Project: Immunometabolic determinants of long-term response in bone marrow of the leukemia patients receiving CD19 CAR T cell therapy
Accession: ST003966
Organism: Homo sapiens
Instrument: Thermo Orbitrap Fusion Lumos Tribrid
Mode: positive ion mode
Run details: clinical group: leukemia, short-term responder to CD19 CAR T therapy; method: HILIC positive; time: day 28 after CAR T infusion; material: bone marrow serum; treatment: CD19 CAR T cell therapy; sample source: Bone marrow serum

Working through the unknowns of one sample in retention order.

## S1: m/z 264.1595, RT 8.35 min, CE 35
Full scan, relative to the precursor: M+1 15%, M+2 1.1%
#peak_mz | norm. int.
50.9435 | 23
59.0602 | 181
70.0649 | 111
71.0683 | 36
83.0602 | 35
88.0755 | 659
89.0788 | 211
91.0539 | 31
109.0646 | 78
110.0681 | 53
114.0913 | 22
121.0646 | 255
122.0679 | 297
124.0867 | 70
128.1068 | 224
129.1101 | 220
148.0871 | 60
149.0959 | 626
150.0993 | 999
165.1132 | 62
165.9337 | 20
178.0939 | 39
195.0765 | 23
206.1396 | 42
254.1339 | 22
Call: C15H22NO3+; most likely C15H21NO3 as [M+H]+. No structure assigned. Much of the strong signal is not assigned to this ion.

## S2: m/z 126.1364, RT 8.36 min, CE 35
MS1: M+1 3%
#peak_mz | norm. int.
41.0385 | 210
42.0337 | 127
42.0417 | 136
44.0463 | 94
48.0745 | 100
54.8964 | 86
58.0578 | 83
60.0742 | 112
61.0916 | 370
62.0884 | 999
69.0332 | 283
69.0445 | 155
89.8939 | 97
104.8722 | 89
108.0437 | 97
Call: No confident match or formula.

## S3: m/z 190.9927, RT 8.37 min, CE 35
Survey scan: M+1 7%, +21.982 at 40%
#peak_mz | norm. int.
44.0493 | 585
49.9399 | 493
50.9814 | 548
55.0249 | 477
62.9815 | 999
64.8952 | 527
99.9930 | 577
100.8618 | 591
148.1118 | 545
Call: Likely inorganic or metal-containing ion. A better scan would help confirm this.

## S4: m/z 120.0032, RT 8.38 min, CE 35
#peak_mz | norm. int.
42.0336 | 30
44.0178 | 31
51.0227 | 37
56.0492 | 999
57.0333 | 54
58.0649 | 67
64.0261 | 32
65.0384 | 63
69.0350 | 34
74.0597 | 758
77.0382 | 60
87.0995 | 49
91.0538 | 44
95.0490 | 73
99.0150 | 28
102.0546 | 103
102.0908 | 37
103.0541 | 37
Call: No confident match or formula. The spectrum may be mixed.

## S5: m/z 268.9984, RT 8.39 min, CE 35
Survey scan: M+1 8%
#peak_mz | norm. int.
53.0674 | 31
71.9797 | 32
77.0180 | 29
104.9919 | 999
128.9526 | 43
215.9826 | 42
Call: Reads as salt cluster ion (C6H9O6Na4+). A better scan would help confirm this.

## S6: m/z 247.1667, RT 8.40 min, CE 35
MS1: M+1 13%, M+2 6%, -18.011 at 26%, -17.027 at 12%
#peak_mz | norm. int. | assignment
82.9446 | 26 | 
107.0601 | 29 | 
124.0865 | 999 | C6H10N3+
148.0867 | 34 | 
Call: Ion formula probably C12H19N6+.

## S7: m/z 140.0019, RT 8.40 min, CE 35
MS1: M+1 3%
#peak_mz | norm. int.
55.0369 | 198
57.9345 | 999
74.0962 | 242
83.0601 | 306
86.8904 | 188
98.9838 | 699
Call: Likely inorganic or metal-containing ion.

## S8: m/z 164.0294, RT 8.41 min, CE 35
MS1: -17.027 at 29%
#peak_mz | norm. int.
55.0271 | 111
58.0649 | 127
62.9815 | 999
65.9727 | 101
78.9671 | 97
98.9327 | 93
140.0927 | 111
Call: Likely inorganic or metal-containing ion.

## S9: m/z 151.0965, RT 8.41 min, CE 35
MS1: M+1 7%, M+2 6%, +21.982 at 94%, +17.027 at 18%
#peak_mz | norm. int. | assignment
42.0336 | 62 | 
43.0177 | 28 | 
45.0333 | 999 | C2H5O+
67.0539 | 21 | 
89.0593 | 105 | C4H9O2+ from *CCOCCO
89.1226 | 21 | 
Call: Likely Triethylene glycol, OCCOCCOCCO (C6H14O4, [M+H]+).
Ranked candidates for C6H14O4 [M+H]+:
- Triethylene glycol, OCCOCCOCCO 0.77
- none of these 0.23

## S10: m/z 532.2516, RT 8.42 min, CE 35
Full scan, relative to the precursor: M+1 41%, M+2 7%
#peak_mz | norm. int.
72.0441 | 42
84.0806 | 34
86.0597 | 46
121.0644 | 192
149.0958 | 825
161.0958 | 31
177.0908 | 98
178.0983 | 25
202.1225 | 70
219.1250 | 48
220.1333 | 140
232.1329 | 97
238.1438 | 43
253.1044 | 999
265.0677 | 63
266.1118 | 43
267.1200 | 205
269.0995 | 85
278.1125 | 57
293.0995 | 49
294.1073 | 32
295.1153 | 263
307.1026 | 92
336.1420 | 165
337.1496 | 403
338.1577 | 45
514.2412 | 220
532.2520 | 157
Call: By mass alone: 149.0958 C10H13O+, 121.0644 C8H9O+.

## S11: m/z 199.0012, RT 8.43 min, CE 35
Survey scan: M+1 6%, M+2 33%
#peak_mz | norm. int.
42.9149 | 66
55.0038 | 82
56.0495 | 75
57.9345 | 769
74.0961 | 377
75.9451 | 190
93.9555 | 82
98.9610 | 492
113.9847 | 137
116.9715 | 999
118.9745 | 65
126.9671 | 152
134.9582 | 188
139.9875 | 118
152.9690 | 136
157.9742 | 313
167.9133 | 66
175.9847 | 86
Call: Likely inorganic or metal-containing ion.

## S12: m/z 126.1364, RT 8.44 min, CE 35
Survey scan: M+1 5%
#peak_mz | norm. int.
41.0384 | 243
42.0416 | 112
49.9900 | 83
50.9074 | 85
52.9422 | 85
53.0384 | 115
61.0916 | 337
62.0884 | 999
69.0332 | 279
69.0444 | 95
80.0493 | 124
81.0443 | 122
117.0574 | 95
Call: No annotation.

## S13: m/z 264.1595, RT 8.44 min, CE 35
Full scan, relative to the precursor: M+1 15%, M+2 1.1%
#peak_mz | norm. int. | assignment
51.0738 | 23 | 
59.0601 | 221 | 
70.0648 | 107 | C4H8N+
80.9516 | 26 | 
83.0600 | 39 | 
88.0753 | 606 | C4H10NO+
89.0787 | 244 | 
91.0539 | 37 | 
107.0599 | 29 | 
109.0644 | 83 | C7H9O+
110.0677 | 46 | 
121.0644 | 259 | C8H9O+
122.0677 | 227 | 
124.0865 | 47 | 
128.1065 | 300 | C7H14NO+
129.1099 | 157 | 
140.8885 | 23 | 
148.0864 | 76 | 
149.0957 | 645 | C10H13O+
150.0990 | 999 | 
155.0958 | 26 | 
165.1129 | 68 | 
178.0943 | 44 | 
207.1238 | 35 | 
227.1934 | 30 | 
Call: C15H22NO3+; most likely C15H21NO3 as [M+H]+. No structure assigned.
Ranked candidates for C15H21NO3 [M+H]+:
- 1-(4-methoxyphenyl)-2-methyl-2-morpholin-4-ylpropan-1-one, COc1ccc(C(=O)C(C)(C)N2CCOCC2)cc1 0.27
- 1-(3-methoxyphenyl)-2-methyl-2-morpholin-4-ylpropan-1-one, COc1cccc(C(=O)C(C)(C)N2CCOCC2)c1 0.05
- 2-(4-methoxyphenyl)-2-methyl-1-morpholin-4-ylpropan-1-one, COc1ccc(C(C)(C)C(=O)N2CCOCC2)cc1 0.04
- none of these 0.64

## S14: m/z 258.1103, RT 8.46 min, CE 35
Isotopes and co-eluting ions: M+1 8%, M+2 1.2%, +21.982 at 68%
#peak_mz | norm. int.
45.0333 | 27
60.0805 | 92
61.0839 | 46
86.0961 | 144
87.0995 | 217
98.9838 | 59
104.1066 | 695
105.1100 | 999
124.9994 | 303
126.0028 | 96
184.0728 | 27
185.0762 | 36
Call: Ion formula C8H21NO6P+; adduct and structure open. Much of the strong signal is not assigned to this ion.

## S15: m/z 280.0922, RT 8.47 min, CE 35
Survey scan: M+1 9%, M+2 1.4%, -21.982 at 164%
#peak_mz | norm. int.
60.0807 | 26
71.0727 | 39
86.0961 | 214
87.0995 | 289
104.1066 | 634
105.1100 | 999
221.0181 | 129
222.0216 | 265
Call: Ion formula C8H20NNaO6P+; adduct and structure open. Much of the strong signal is not assigned to this ion.

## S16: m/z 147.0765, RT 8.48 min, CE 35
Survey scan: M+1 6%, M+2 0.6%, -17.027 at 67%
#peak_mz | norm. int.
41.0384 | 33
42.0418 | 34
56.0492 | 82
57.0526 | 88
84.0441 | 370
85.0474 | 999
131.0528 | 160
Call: Ion formula C5H11N2O3+; adduct and structure open. Much of the strong signal is not assigned to this ion.

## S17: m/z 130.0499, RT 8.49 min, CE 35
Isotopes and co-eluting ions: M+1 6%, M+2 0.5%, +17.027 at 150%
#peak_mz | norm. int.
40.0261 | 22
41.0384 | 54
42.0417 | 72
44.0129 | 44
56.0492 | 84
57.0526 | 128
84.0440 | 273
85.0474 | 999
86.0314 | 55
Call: Ion formula C5H8NO3+; adduct and structure open. Possibly formed in the source. Much of the strong signal is not assigned to this ion.

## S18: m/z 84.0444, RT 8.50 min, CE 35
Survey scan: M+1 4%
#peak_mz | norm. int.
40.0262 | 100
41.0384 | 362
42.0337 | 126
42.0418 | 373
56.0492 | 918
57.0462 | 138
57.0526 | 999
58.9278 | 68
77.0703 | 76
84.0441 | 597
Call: Ion formula probably C4H6NO+. Possibly formed in the source.

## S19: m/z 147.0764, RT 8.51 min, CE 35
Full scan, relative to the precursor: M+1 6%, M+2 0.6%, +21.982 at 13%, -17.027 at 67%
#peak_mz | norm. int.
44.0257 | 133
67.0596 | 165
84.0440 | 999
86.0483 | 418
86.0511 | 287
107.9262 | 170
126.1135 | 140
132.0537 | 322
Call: Tentatively Glutamine, NC(=O)CCC(N)C(=O)O (C5H10N2O3, [M+H]+).
